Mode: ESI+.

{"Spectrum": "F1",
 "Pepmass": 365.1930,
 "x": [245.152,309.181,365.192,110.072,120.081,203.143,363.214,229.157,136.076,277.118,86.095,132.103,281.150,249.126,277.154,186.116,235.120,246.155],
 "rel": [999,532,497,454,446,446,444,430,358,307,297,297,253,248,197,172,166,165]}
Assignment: Fragments with one fitting formula: 86.095 C5H12N+. Possible markers: 86.095 (leucine or isoleucine immonium). No confident formula. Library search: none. Retention time: 2.0 min.

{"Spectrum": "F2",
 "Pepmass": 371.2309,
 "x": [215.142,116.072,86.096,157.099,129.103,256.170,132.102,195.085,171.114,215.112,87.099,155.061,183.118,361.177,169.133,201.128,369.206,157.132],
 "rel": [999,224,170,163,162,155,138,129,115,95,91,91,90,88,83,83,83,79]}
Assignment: Fragments with one fitting formula: 116.072 C5H10NO2+, 86.096 C5H12N+. Possible markers: 86.096 (leucine or isoleucine immonium). No confident formula. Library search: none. Retention time: 2.3 min.

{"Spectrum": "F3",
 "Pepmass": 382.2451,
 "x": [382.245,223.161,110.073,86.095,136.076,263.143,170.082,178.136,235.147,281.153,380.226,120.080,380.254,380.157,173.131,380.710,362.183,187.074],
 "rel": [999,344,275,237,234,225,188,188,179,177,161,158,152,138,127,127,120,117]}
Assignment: Best ion formula, uncertain: C18H32N5O4+. This scan alone may not settle the call. (p = 0.53). Retention time: 2.3 min.
Annotated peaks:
86.095 C5H12N+
110.073 C5H8N3+
120.080 C8H10N+
136.076 C8H10NO+
170.082 C8H12NO3+
173.131 C8H17N2O2+
187.074 C7H11N2O4+
235.147 C13H19N2O2+
382.245 C18H32N5O4+ precursor
Structure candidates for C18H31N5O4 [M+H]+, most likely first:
CC(C)CC(NC(=O)C(CC(C)C)NC(=O)C(N)Cc1cnc[nH]1)C(=O)O, p=7%
CCC(C)C(NC(=O)C(CC(C)C)NC(=O)C(N)Cc1cnc[nH]1)C(=O)O, p=4%
CCC(C)C(NC(=O)C(NC(=O)C(N)Cc1cnc[nH]1)C(C)CC)C(=O)O, p=4%
CCC(C)C(NC(=O)C(N)Cc1cnc[nH]1)C(=O)NC(CC(C)C)C(=O)O, p=3%
none of these, p=82%

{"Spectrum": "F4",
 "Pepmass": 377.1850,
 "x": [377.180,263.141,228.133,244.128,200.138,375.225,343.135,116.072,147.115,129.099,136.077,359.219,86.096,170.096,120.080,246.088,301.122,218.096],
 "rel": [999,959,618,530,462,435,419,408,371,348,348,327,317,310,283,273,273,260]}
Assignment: Fragments with one fitting formula: 116.072 C5H10NO2+, 86.096 C5H12N+. Possible markers: 86.096 (leucine or isoleucine immonium). No confident formula. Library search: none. Retention time: 2.3 min.

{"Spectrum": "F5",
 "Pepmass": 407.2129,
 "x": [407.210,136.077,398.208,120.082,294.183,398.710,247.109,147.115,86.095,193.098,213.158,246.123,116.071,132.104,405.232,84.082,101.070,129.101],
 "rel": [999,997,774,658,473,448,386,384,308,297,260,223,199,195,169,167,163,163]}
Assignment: Fragments with one fitting formula: 132.104 C6H14NO2+, 116.071 C5H10NO2+, 101.070 C4H9N2O+, 86.095 C5H12N+, 84.082 C5H10N+. Possible markers: 86.095 (leucine or isoleucine immonium), 84.082 (lysine or pipecolate immonium). No confident formula. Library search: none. Retention time: 2.5 min.

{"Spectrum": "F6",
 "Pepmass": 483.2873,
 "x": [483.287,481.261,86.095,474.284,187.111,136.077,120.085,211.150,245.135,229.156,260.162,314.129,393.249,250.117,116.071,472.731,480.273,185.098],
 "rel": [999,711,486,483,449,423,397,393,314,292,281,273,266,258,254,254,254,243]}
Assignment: Fragments with one fitting formula: 116.071 C5H10NO2+, 86.095 C5H12N+. Possible markers: 86.095 (leucine or isoleucine immonium). No confident formula. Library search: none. Retention time: 2.8 min.

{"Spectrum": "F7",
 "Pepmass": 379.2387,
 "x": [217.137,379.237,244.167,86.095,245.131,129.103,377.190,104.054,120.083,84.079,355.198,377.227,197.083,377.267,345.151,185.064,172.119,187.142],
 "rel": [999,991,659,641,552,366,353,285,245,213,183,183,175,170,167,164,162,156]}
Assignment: Fragments with one fitting formula: 86.095 C5H12N+, 84.079 C5H10N+. Possible markers: 86.095 (leucine or isoleucine immonium), 84.079 (lysine or pipecolate immonium). No confident formula. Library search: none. Retention time: 2.9 min.

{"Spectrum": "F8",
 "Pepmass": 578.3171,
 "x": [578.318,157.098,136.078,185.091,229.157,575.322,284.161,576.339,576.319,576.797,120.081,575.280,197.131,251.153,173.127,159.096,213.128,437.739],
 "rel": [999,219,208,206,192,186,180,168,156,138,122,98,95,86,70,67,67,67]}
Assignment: Ion C26H45N5NaO8+, likely [M+Na]+ of C26H45N5O8; structure open. This ion alone may not settle the call. (p = 0.78). Retention time: 3.0 min.
Annotated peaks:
120.081 C8H10N+
136.078 C8H10NO+
578.318 C26H45N5NaO8+ precursor

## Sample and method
Sample origin: Mus musculus
Acquired on: maXis
Preparation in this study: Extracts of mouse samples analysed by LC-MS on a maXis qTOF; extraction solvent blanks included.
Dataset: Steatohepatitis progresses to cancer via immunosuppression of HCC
Tags: HCC, NAFLD, NASH
Accession: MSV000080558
